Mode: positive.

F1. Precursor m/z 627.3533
70.066; 999 (C4H8N+)
72.082; 55 (C4H10N+)
84.045; 16
84.082; 22
86.097; 135 (C5H12N+)
110.072; 29
116.071; 28
120.081; 72 (C8H10N+)
127.087; 189 (C6H11N2O+)
129.103; 26
147.077; 19
155.082; 285 (C7H11N2O2+)
183.150; 98 (C10H19N2O+)
201.123; 18
211.145; 19
217.134; 195 (C13H17N2O+)
229.155; 716 (C11H21N2O3+)
240.171; 21
244.129; 16
245.130; 79 (C14H17N2O2+)
252.135; 28
268.168; 16
270.147; 27
274.167; 38
286.177; 154 (C13H24N3O4+)
302.163; 19
337.224; 20
383.230; 219 (C18H31N4O5+)
Result: [M+H]+ of C32H46N6O7; probably Isoleucine, L-prolyl-phenylalanyl-prolylglycyl-prolyl-, CCC(C)C(NC(=O)C1CCCN1C(=O)CNC(=O)C1CCCN1C(=O)C(Cc1ccccc1)NC(=O)C1CCCN1)C(=O)O or a near isomer. Class: Polypeptides. (p = 0.74). Elutes at 339 s.
Ranked candidates for C32H46N6O7 [M+H]+: Isoleucine, L-prolyl-phenylalanyl-prolylglycyl-prolyl-, CCC(C)C(NC(=O)C1CCCN1C(=O)CNC(=O)C1CCCN1C(=O)C(Cc1ccccc1)NC(=O)C1CCCN1)C(=O)O: 74% | something else: 26%

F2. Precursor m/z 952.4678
70.066; 999 (C4H8N+)
86.097; 65 (C5H12N+)
98.061; 57 (C5H8NO+)
120.082; 93 (C8H10N+)
127.087; 154 (C6H11N2O+)
136.076; 89 (C8H10NO+)
138.055; 66 (C7H8NO2+)
155.082; 215 (C7H11N2O2+)
183.149; 96 (C10H19N2O+)
198.093; 47 (C13H12NO+)
199.075; 49 (C13H11O2+)
214.087; 155 (C13H12NO2+)
217.134; 45 (C13H17N2O+)
226.087; 135 (C14H12NO2+)
229.155; 663 (C11H21N2O3+)
243.115; 52 (C14H15N2O2+)
244.097; 294 (C14H14NO3+)
245.129; 44 (C14H17N2O2+)
262.108; 52 (C14H16NO4+)
271.107; 53
280.118; 151 (C14H18NO5+)
286.178; 121
311.138; 146
339.133; 64
341.150; 315
351.137; 49
359.161; 132 (C19H23N2O5+)
383.230; 131
Result: C47H66N7O14+; most likely C47H65N7O14 as [M+H]+. No structure assigned. (p = 0.71). Elutes at 340 s.

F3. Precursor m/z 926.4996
70.066; 999 (C4H8N+)
72.082; 134 (C4H10N+)
86.097; 124 (C5H12N+)
98.061; 92 (C5H8NO+)
101.072; 30
102.055; 30
110.072; 31
120.082; 200 (C8H10N+)
126.055; 79 (C6H8NO2+)
147.077; 32
148.061; 44 (C5H10NO4+)
155.082; 121 (C7H11N2O2+)
169.134; 172 (C9H17N2O+)
181.098; 39
195.114; 52 (C10H15N2O2+)
197.129; 108 (C10H17N2O2+)
199.108; 36
217.134; 125 (C13H17N2O+)
227.104; 39
244.130; 52 (C10H18N3O4+)
245.110; 35
245.134; 75 (C19H17+)
256.130; 34
284.124; 145 (C10H16N6O4+•)
341.183; 53
342.183; 43
369.213; 30
397.208; 31
Result: Ion formula probably C45H68N9O12+. (p = 0.63). Elutes at 341 s.

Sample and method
Source: Akkermansia muciniphila
Acquired on: Q Exactive
This injection: treatment: no chemical mixture (control); time: 18 h; method: C18 reverse phase, positive ESI, Q Exactive; strain: ATCC BAA-835; extract: methanol-water 1:1
Data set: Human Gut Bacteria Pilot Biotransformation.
Keywords: biotransformation, hamburger
MassIVE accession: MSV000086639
